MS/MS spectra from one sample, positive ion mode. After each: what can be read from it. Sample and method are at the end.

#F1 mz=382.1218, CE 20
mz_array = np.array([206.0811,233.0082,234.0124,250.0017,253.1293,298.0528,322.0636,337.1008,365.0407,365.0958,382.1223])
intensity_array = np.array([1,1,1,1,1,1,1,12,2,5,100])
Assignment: Losses from the precursor: NH3 to 365.0958, CH3NO to 337.1008. Candidate ion formulas, none certain: C14H21N3NaO8+ (67% of fragment height). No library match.

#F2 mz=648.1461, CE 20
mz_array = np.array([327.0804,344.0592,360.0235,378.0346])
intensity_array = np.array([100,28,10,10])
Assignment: Candidate ion formulas, none certain: C31H26N3O13+ (100% of fragment height). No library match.

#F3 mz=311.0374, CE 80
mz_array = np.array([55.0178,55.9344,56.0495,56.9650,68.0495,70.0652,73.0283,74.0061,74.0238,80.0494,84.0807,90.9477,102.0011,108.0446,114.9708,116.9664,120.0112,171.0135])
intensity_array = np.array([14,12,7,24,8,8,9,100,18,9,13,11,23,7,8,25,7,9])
assignment = ["C3H3O+","","C3H6N+","","C4H6N+","C4H8N+","C3H5O2+","C2H4NS+","C2H4NO2+","C5H6N+","C5H10N+","","C3H4NOS+","C6H6NO+","","","C3H6NO2S+ loss of C6H9NO4S",""]
Assignment: C9H15N2O6S2+; most likely C9H14N2O6S2 as [M+H]+. No structure assigned. Class: Carboxylic acids and derivatives. A better scan would help confirm this. Confidence 0.84.

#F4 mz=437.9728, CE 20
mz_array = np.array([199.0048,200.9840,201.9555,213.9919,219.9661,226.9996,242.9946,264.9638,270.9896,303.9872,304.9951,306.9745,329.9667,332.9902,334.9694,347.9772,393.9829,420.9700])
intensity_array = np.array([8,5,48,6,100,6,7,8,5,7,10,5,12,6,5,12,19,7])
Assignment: Likely inorganic or metal-containing ion. Confidence 0.80.

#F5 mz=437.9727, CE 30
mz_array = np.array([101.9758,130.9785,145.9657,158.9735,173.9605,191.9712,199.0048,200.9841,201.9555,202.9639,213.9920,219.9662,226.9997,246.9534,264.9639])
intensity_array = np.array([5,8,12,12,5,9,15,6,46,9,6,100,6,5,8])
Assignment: Likely inorganic or metal-containing ion. Confidence 0.80.

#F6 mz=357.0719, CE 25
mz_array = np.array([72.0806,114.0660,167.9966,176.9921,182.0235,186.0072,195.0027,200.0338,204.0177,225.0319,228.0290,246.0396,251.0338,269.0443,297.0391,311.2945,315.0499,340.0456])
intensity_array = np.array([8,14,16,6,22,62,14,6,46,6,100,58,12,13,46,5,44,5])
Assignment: Losses from the precursor: C5H7NO3 to 228.0290. Low-mass fragments fit 114.0660 C4H8N3O+, 72.0806 C4H10N+. Candidate ion formulas, none certain: C9H17N4O9S+ (85% of fragment height). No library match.

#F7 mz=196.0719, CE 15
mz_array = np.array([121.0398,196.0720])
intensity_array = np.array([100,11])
assignment = ["C6H5N2O+ loss of C2H5NO2","precursor"]
Assignment: C8H10N3O3+; most likely C8H9N3O3 as [M+H]+. No structure assigned. Confidence 0.88.

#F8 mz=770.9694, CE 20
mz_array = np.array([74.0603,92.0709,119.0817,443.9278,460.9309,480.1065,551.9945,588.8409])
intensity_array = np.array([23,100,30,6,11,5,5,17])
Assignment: Low-mass fragments fit 119.0817 C4H11N2O2+, 92.0709 C3H10NO2+, 74.0603 C3H8NO+. No confident formula. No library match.

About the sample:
Organism listed for the study: Homo sapiens
Dataset: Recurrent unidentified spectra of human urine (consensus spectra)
